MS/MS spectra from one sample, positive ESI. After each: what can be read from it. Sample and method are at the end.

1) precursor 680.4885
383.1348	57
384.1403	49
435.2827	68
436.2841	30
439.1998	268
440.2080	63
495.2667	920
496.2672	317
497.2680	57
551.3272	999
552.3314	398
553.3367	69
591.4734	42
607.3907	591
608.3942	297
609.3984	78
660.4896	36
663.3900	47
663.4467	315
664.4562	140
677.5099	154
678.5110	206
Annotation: Tentatively Tris(2,4-di-tert-butylphenyl)phosphate, CC(C)(C)c1ccc(OP(=O)(Oc2ccc(C(C)(C)C)cc2C(C)(C)C)Oc2ccc(C(C)(C)C)cc2C(C)(C)C)c(C(C)(C)C)c1 (C42H63O4P, [M+NH4]+). Likely class: Organic phosphoric acids and derivatives. This scan alone may not settle the call. tR 15.3 min.
Ranked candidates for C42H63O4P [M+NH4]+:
  Tris(2,4-di-tert-butylphenyl)phosphate, CC(C)(C)c1ccc(OP(=O)(Oc2ccc(C(C)(C)C)cc2C(C)(C)C)Oc2ccc(C(C)(C)C)cc2C(C)(C)C)c(C(C)(C)C)c1 (0.69)
  not listed (0.31)
Peak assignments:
  607.3907 C38H56O4P+
  551.3272 C34H48O4P+
  495.2667 C30H40O4P+

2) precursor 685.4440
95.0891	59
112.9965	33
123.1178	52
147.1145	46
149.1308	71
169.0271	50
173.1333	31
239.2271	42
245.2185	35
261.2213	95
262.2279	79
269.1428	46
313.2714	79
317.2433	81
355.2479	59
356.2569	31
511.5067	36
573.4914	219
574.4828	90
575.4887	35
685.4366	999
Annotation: Tentative composition C42H63NaO4P+. Another ion of the same compound would help confirm this. tR 15.1 min.

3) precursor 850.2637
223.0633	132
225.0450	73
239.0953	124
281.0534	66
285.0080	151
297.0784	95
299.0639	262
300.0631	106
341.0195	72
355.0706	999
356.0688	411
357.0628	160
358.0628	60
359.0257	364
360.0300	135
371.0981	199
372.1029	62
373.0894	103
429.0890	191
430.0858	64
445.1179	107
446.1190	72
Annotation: Likely siloxane background ion. tR 16.5 min.

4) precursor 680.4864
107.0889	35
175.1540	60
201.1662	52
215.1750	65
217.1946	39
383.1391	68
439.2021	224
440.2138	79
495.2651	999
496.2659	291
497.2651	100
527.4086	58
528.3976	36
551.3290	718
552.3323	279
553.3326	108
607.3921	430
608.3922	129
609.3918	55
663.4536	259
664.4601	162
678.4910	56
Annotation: [M+NH4]+ of C42H63O4P, probably Tris(2,4-di-tert-butylphenyl)phosphate, CC(C)(C)c1ccc(OP(=O)(Oc2ccc(C(C)(C)C)cc2C(C)(C)C)Oc2ccc(C(C)(C)C)cc2C(C)(C)C)c(C(C)(C)C)c1. Likely class: Organic phosphoric acids and derivatives. tR 15.2 min.
Ranked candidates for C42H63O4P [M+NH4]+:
  Tris(2,4-di-tert-butylphenyl)phosphate, CC(C)(C)c1ccc(OP(=O)(Oc2ccc(C(C)(C)C)cc2C(C)(C)C)Oc2ccc(C(C)(C)C)cc2C(C)(C)C)c(C(C)(C)C)c1 (0.79)
  not listed (0.21)
Peak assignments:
  664.4601 C42H65O4P+•
  663.4536 C42H64O4P+
  607.3921 C38H56O4P+
  551.3290 C34H48O4P+
  495.2651 C30H40O4P+
  439.2021 C26H32O4P+
  383.1391 C22H24O4P+

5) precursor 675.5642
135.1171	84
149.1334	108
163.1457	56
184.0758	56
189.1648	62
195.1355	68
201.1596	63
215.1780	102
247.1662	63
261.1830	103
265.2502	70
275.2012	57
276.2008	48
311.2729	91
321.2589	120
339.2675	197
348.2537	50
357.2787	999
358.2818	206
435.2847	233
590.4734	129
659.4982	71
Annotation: Likely formula C42H74O6 ([M+H]+, ion C42H75O6+). Likely class: Steroids and steroid derivatives. This scan alone may not settle the call. tR 15.3 min.
Ranked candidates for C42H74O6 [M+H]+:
  CCCCCCC(O)CCCCCCCCCCC(=O)OC1CCC2(C)C(CCC3C2CC(O)C2(C)C(C(C)CCC(=O)O)CCC32)C1 (in silico) (0.07)
  CCCCCCC(O)CCCCCCCCCCC(=O)OC1CCC2(C)C(C1)CC(O)C1C2CCC2(C)C(C(C)CCC(=O)O)CCC12 (in silico) (0.05)
  not listed (0.88)
Peak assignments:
  357.2787 C24H37O2+
  339.2675 C24H35O+
  311.2729 C23H35+
  215.1780 C16H23+
  135.1171 C10H15+

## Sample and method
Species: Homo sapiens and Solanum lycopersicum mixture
Mass spectrometer: maXis
Preparation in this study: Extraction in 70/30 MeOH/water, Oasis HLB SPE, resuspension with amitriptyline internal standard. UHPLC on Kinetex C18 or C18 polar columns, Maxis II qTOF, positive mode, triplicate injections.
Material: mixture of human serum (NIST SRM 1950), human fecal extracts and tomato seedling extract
Extract: 70/30 methanol/water, SPE Oasis HLB
Serum percent: 50
Dataset: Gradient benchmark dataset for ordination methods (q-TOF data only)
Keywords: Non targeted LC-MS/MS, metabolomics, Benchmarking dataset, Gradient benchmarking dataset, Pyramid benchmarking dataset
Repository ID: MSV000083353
